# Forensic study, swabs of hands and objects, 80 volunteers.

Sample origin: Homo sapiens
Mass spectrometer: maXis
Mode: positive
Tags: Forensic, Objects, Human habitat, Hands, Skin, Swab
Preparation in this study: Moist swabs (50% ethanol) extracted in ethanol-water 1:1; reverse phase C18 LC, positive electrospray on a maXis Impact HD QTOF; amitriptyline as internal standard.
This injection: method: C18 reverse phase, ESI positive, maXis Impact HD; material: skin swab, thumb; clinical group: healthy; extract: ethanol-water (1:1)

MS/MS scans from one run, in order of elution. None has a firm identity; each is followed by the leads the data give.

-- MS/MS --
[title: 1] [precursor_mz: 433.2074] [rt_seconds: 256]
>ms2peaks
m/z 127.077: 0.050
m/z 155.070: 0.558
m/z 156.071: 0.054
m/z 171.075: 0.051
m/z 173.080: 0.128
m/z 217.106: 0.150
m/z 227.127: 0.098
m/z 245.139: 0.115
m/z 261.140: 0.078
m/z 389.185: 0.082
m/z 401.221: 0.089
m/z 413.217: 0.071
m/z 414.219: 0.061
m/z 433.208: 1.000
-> Fragments with one fitting formula: 155.070 C8H11O3+.

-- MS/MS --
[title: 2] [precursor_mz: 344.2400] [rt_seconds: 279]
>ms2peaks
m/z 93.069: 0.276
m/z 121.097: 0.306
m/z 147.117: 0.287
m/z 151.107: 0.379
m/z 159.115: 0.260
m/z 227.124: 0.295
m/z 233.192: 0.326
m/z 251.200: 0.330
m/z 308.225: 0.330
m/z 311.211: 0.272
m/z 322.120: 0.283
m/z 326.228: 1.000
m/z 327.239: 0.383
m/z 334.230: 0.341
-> Tentative composition C18H34NO5+. This scan alone may not settle the call.

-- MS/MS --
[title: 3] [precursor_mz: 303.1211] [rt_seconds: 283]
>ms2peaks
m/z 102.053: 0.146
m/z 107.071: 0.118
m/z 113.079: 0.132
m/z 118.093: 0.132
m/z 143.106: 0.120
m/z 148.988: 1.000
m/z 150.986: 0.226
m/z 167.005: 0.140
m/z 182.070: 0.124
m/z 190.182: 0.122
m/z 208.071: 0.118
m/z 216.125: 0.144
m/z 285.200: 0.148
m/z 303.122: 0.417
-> Not annotated.

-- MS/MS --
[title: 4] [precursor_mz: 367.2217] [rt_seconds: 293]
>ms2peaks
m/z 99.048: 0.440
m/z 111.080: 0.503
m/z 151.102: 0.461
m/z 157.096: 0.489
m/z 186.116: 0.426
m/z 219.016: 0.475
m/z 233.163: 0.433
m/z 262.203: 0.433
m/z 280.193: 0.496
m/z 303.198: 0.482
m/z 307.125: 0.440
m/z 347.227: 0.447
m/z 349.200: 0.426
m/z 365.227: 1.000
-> Tentative composition C22H32NaO3+. Another ion of the same compound would help confirm this. Much of the strong signal is not assigned to this ion.

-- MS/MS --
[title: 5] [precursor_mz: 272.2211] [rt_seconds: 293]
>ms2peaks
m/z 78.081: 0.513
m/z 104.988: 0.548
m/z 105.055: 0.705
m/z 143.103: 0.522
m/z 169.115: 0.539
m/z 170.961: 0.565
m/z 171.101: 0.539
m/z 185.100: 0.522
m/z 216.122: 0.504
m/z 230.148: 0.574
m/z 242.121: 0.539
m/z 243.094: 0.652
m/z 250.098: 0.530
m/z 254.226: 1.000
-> Tentative composition C15H30NO3+. Much of the strong signal is not assigned to this ion.

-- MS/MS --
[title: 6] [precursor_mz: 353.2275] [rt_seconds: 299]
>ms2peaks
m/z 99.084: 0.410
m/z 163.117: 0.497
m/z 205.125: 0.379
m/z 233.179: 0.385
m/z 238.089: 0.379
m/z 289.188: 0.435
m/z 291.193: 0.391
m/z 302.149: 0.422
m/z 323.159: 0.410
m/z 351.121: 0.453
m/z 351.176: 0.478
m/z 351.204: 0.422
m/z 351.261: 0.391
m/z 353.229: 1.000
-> Tentative composition C18H34NaO5+. Another ion of the same compound would help confirm this. Much of the strong signal is not assigned to this ion.

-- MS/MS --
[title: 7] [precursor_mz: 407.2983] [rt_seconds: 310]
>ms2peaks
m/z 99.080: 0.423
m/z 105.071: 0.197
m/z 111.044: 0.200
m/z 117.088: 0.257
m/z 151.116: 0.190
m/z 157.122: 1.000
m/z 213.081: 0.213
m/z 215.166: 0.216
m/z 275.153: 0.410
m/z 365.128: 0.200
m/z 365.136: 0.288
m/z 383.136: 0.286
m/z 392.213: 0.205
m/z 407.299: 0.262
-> Fragments with one fitting formula: 111.044 C6H7O2+.

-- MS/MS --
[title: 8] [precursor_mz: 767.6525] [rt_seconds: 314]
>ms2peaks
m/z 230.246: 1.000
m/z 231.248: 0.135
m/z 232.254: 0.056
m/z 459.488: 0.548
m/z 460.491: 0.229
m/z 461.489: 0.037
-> Tentative composition C50H87O5+. Much of the strong signal is not assigned to this ion.

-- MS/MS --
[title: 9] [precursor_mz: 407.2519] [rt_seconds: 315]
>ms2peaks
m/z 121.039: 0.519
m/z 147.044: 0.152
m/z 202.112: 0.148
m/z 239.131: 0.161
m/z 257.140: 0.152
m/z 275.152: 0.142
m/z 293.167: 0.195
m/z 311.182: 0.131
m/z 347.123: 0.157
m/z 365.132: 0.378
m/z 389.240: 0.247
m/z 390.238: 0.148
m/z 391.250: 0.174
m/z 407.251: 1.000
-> Neutral losses: H2O to 389.240.

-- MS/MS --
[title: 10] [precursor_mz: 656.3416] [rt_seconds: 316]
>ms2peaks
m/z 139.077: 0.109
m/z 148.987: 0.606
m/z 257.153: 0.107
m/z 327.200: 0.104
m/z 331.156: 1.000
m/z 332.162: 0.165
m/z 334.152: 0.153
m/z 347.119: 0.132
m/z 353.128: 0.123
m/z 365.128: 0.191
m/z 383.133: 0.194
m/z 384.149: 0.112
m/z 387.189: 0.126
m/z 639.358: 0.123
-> No confident match or formula.

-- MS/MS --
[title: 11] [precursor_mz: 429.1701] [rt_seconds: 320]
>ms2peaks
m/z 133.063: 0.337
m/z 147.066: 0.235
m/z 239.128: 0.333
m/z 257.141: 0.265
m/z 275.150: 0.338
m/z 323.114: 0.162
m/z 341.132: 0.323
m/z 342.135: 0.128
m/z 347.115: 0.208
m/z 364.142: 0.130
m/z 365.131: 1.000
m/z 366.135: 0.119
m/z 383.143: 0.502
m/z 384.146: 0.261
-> No confident match or formula.

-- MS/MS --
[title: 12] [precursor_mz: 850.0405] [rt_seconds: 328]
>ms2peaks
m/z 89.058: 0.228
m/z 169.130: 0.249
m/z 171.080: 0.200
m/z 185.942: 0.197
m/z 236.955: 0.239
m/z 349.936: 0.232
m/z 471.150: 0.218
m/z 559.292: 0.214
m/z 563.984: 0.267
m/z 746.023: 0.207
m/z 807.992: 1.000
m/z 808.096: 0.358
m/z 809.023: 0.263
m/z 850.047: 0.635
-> Neutral losses: C3H6 to 807.992. Fragments with one fitting formula: 89.058 C4H9O2+.

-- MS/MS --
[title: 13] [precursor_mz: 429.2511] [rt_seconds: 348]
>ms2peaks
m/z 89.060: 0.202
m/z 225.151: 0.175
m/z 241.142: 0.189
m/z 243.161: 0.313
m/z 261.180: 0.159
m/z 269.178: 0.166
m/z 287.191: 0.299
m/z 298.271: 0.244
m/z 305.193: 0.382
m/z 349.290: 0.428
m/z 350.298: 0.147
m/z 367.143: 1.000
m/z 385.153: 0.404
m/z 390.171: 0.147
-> Fragments with one fitting formula: 89.060 C4H9O2+.

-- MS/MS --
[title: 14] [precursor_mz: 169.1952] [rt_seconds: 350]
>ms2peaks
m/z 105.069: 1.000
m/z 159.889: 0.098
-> Tentative composition C12H25+. This scan alone may not settle the call.

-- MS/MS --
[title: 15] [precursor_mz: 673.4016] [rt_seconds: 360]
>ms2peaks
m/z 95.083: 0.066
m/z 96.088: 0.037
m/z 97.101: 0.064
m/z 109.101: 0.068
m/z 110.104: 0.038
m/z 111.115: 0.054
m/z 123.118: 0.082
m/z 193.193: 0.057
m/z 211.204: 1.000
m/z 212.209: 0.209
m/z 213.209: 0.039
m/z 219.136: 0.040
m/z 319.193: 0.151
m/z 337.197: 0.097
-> Fragments with one fitting formula: 109.101 C8H13+, 97.101 C7H13+.

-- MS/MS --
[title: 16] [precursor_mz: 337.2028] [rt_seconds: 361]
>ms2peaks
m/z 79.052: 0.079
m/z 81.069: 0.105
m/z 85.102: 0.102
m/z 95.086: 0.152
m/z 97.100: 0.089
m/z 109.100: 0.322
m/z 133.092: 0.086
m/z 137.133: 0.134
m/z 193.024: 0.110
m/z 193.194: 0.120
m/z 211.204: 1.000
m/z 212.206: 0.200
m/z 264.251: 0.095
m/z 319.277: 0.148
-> Tentative composition C16H33O5S+. Another ion of the same compound would help confirm this.
Peak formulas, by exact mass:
81.069 C6H9+
85.102 C6H13+
95.086 C7H11+
97.100 C7H13+
137.133 C10H17+
193.194 C14H25+
211.204 C14H27O+

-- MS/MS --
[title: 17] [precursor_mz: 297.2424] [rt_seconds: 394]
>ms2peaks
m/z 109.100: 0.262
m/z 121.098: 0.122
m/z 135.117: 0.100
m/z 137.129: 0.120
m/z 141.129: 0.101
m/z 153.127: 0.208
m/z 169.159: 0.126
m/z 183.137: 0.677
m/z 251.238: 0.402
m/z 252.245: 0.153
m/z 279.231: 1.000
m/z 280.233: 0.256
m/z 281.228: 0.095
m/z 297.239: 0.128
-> Ion C18H33O3+, likely [M+H]+ of C18H32O3; structure open.
Peak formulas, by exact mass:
135.117 C10H15+
153.127 C10H17O+
169.159 C11H21O+
183.137 C11H19O2+
279.231 C18H31O2+
297.239 C18H33O3+ precursor

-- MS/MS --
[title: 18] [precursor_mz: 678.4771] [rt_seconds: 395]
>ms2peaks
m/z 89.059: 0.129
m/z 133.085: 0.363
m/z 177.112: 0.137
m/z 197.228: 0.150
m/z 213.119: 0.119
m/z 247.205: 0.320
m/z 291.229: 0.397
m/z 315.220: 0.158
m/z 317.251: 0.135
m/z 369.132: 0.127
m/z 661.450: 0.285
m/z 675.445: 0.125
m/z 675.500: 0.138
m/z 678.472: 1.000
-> Tentative composition C35H68NO11+.

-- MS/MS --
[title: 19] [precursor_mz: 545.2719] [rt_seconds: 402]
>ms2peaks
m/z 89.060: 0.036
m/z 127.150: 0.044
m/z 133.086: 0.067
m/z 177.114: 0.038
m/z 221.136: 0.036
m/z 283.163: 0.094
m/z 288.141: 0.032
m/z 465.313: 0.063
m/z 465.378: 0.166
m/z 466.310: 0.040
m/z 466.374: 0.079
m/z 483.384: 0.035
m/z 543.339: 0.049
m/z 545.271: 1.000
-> Neutral losses: SO3 to 465.313. Fragments with one fitting formula: 89.060 C4H9O2+.

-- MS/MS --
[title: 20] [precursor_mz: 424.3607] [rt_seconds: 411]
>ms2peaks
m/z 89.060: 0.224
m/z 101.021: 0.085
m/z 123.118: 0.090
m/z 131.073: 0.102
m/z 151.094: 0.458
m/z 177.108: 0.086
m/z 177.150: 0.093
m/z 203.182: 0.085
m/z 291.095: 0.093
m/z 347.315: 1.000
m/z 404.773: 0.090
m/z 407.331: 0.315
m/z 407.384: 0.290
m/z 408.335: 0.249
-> [M+NH4]+ of C22H46O6; a weak lead is Laureth-5, CCCCCCCCCCCCOCCOCCOCCOCCOCCO or something close to it.

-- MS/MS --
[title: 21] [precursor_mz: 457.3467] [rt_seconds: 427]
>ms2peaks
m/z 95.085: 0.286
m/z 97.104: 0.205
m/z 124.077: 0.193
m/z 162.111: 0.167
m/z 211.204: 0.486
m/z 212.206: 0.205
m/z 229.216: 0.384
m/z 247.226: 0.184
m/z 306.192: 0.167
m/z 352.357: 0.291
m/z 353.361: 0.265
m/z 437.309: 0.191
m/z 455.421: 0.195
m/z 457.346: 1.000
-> Fragments with one fitting formula: 95.085 C7H11+.

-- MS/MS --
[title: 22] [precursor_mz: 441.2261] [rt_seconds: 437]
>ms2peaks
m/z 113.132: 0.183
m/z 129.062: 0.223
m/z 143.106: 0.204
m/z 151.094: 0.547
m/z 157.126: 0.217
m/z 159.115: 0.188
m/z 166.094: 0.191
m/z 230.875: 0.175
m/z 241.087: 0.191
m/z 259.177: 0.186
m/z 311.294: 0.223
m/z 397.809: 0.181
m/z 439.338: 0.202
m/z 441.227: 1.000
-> Fragments with one fitting formula: 113.132 C8H17+.

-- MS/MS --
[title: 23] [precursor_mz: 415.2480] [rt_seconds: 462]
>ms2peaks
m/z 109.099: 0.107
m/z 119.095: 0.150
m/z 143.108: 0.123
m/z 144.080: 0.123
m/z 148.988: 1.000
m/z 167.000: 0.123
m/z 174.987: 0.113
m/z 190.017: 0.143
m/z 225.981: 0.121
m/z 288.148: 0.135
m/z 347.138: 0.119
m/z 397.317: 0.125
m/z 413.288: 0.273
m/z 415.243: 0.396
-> Fragments with one fitting formula: 144.080 C10H10N+.

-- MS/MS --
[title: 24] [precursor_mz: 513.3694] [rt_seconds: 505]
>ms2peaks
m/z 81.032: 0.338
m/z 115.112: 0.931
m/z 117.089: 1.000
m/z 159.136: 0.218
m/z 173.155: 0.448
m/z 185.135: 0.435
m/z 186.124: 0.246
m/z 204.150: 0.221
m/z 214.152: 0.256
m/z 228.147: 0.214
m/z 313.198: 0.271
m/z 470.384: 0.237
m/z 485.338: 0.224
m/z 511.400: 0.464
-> Neutral losses: C2H4 to 485.338. Fragments with one fitting formula: 115.112 C7H15O+.

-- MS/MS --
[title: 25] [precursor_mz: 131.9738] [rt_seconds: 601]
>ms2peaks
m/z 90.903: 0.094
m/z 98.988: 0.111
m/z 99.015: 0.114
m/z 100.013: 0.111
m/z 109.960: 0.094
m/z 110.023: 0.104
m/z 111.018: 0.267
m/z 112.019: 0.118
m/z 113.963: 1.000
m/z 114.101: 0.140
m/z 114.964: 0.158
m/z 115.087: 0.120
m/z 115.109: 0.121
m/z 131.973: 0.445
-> Neutral losses: H2O to 113.963.
